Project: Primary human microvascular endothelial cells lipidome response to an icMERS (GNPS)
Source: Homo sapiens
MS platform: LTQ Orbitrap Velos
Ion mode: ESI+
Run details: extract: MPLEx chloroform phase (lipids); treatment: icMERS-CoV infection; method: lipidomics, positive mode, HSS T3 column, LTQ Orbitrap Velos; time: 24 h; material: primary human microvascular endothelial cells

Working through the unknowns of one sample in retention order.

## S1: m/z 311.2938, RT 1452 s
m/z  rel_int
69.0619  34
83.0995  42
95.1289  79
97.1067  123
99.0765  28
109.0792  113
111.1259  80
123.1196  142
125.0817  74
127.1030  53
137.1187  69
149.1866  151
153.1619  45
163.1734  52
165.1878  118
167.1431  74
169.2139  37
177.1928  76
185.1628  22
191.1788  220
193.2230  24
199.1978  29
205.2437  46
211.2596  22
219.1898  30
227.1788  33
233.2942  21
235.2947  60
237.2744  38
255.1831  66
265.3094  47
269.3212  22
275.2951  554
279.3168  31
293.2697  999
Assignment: Tentative composition C20H39O2+. Some main peaks are unassigned, so the spectrum may be mixed.

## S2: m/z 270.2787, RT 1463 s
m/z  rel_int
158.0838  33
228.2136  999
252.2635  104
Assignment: Tentative composition C17H36NO+. Some main peaks are unassigned, so the spectrum may be mixed.

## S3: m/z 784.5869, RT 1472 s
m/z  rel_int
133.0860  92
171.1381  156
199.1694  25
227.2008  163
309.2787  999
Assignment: Low-mass fragments fit 171.1381 C10H19O2+, 133.0860 C6H13O3+. Formula: undetermined. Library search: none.

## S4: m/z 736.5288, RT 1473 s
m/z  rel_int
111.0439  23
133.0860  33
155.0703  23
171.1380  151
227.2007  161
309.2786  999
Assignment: Formula candidates: C49H70NO4+ (score 0.53, explains 100%); C42H75NO7P+ (score 0.09, explains 100%). Assuming C49H70NO4+: main product ions: 309.2786 C20H37O2+, 227.2007 C14H27O2+, 171.1380 C10H19O2+. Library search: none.

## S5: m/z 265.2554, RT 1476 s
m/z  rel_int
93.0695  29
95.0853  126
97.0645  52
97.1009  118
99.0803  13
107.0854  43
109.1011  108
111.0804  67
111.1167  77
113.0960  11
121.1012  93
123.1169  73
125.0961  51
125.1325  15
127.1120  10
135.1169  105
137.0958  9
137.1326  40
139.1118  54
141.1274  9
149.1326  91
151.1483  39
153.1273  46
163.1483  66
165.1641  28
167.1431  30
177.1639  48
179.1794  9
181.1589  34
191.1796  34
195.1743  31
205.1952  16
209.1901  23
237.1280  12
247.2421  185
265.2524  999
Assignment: Formula: undetermined. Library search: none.

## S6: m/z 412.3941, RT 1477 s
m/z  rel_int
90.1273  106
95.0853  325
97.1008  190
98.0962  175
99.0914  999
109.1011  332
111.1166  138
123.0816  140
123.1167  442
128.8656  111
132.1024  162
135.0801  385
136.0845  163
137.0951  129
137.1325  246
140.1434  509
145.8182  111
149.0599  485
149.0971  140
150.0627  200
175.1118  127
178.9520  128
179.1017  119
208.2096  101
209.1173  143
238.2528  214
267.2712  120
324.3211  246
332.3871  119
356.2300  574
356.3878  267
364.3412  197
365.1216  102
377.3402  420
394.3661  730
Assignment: Low-mass fragments fit 140.1434 C9H18N+, 137.1325 C10H17+, 132.1024 C6H14NO2+, 123.1167 C9H15+, 111.1166 C8H15+, 109.1011 C8H13+, 99.0914 C5H11N2+, 98.0962 C6H12N+, 97.1008 C7H13+, 95.0853 C7H11+. Formula: undetermined. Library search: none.

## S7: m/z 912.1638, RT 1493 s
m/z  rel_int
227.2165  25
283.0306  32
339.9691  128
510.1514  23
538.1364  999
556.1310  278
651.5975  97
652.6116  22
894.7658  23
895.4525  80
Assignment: [M+H]+ of C27H44N7O20P3S; a weak lead is 3-Hydroxy-3-methylglutaryl-CoA, CC(O)(CC(=O)O)CC(=O)SCCNC(=O)CCNC(=O)C(O)C(C)(C)COP(=O)(O)OP(=O)(O)OCC1OC(n2cnc3c(N)ncnc32)C(O)C1OP(=O)(O)O or something close to it.
Candidates for C27H44N7O20P3S [M+H]+, with the chance of each: 3-Hydroxy-3-methylglutaryl-CoA, CC(O)(CC(=O)O)CC(=O)SCCNC(=O)CCNC(=O)C(O)C(C)(C)COP(=O)(O)OP(=O)(O)OCC1OC(n2cnc3c(N)ncnc32)C(O)C1OP(=O)(O)O (0.47); not listed (0.53)

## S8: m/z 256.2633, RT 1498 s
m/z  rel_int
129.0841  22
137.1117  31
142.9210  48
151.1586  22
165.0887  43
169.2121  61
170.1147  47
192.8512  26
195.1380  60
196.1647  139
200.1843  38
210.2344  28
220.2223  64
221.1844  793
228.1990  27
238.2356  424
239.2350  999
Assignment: Tentative composition C16H34NO+. Some main peaks are unassigned, so the spectrum may be mixed.
